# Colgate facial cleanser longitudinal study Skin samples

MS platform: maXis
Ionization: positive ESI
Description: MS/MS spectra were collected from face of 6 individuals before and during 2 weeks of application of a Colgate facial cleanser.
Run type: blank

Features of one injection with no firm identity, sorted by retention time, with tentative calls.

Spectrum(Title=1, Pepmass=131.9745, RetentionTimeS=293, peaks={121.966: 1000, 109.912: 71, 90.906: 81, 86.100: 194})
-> Likely inorganic or metal-containing ion. A better scan would help confirm this. (p = 0.74)

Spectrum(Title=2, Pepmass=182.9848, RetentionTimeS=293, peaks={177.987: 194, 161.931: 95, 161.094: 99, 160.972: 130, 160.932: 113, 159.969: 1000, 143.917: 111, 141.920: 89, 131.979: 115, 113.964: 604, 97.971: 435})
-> Likely inorganic or metal-containing ion. (p = 0.80)

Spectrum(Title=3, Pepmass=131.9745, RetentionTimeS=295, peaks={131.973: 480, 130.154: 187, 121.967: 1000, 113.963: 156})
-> Likely inorganic or metal-containing ion. (p = 0.80)
